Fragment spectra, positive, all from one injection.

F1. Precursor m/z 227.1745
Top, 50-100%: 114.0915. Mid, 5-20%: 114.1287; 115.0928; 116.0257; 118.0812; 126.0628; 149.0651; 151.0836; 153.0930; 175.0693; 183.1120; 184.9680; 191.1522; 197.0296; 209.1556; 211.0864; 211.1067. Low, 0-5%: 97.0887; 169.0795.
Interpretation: Composition C12H23N2O2+; not identified further. This scan alone may not settle the call. Confidence 0.97. Eluted at 1.4 min.

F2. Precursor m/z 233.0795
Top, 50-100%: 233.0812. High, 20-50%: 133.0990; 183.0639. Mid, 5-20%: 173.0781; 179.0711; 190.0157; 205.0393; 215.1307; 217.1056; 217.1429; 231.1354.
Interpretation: Best ion formula, uncertain: C11H14NaO4+. Another ion of the same compound would help confirm this. Eluted at 1.1 min.

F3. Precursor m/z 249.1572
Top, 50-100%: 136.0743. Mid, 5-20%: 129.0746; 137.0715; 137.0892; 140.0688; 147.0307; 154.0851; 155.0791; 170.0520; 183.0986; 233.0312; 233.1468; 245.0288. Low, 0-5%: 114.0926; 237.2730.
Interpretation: Composition C12H22N2NaO2+; not identified further. This scan alone may not settle the call. Confidence 0.98. Eluted at 1.4 min.

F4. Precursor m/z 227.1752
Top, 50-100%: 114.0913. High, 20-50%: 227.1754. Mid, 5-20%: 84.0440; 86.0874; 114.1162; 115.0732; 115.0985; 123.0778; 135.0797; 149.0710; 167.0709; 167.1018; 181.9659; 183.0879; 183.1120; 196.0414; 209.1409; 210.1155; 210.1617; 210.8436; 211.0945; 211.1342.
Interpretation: Composition C12H23N2O2+; not identified further. This scan alone may not settle the call. Confidence 0.95. Eluted at 1.4 min.

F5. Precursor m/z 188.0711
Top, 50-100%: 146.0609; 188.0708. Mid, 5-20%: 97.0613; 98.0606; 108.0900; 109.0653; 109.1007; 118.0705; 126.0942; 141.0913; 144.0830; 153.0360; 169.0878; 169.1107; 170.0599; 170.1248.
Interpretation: Main product ions: 170.0599 C11H8NO+, 146.0609 C9H8NO+. Composition C11H10NO2+; not identified further. Eluted at 1.2 min.

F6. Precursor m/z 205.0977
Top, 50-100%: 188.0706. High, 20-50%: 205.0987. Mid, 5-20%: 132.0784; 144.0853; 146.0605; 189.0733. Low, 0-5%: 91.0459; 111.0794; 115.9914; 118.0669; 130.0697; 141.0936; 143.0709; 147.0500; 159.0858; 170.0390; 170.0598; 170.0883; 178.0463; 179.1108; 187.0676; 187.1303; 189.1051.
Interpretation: [M+H]+ of C11H12N2O2, probably Tryptophan, NC(Cc1c[nH]c2ccccc12)C(=O)O. Class: Indoles and derivatives. This scan alone may not settle the call. Confidence 0.72. Eluted at 1.1 min.
Possible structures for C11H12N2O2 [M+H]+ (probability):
Tryptophan, NC(Cc1c[nH]c2ccccc12)C(=O)O 0.72
not listed 0.28

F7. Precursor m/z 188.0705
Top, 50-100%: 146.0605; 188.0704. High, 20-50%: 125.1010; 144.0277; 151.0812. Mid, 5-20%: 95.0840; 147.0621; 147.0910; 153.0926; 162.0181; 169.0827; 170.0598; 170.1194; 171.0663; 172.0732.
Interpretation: Main product ions: 170.0598 C11H8NO+, 146.0605 C9H8NO+. Best ion formula, uncertain: C11H10NO2+. Eluted at 1.2 min.

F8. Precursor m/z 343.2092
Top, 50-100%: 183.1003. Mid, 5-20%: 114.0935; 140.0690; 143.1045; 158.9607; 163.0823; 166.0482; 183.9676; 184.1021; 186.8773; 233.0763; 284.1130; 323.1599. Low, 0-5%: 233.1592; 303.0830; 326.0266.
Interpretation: Composition C16H32NaO6+; not identified further. This scan alone may not settle the call. Confidence 0.91. Eluted at 1.4 min.

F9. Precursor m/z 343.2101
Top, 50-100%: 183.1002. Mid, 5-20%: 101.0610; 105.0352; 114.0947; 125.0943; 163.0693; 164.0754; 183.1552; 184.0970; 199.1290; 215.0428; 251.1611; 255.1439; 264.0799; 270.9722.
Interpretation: Composition C16H32NaO6+; not identified further. This scan alone may not settle the call. Confidence 0.95. Eluted at 1.4 min.

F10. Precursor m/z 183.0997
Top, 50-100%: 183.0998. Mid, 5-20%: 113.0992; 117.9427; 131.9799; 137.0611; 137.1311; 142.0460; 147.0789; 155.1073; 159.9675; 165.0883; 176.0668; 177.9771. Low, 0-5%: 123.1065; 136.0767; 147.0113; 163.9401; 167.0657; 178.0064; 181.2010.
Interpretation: Best ion formula, uncertain: C10H15O3+. This scan alone may not settle the call. Eluted at 1.4 min.

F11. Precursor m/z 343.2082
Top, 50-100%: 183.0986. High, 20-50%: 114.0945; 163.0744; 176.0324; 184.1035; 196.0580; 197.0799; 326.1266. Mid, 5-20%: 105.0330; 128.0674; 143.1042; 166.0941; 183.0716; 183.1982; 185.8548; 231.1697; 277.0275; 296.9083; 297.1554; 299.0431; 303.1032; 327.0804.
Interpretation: Composition C16H32NaO6+; not identified further. This scan alone may not settle the call. Some main peaks are unassigned, so the spectrum may be mixed. Eluted at 1.4 min.

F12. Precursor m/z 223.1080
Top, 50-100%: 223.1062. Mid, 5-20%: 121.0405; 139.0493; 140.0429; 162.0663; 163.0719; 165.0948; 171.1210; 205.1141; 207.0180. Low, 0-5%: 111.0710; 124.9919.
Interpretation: Best ion formula, uncertain: C11H15N2O3+. This scan alone may not settle the call. Eluted at 0.8 min.

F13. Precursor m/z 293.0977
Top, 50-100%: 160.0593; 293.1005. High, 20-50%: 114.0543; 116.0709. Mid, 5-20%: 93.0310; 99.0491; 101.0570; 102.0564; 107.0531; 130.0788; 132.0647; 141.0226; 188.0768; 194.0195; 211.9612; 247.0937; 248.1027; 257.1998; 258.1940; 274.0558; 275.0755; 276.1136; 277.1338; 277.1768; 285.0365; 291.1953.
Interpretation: Tentatively EDTA, O=C(O)CN(CCN(CC(=O)O)CC(=O)O)CC(=O)O (C10H16N2O8, [M+H]+). Class: Carboxylic acids and derivatives. Confidence 0.56. Eluted at 0.8 min.
Possible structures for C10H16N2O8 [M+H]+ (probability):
EDTA, O=C(O)CN(CCN(CC(=O)O)CC(=O)O)CC(=O)O 0.56
CN(CCN(C)C(C(=O)O)C(=O)O)C(C(=O)O)C(=O)O 0.07
EDDS, O=C(O)CC(NCCNC(CC(=O)O)C(=O)O)C(=O)O 0.07
2-[3-(dicarboxymethylamino)propylamino]butanedioic acid, O=C(O)CC(NCCCNC(C(=O)O)C(=O)O)C(=O)O 0.04
not listed 0.26

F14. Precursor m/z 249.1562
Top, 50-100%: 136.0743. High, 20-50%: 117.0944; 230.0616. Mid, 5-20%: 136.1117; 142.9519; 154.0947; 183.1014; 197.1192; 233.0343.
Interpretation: Composition C12H22N2NaO2+; not identified further. This scan alone may not settle the call. Confidence 0.96. Eluted at 1.3 min.

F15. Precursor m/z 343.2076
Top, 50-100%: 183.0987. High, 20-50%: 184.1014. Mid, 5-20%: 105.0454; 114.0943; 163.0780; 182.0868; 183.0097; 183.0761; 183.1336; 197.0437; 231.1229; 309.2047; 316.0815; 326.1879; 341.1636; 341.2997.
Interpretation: Composition C16H32NaO6+; not identified further. This scan alone may not settle the call. Confidence 0.95. Eluted at 1.4 min.

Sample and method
Source: Homo sapiens
Acquired on: maXis
Sample: method: reverse phase C18, positive ESI, Maxis Impact II; clinical group: healthy; material: skin swab, armpit; time: Week 9
Dataset: Lululemon clothes study
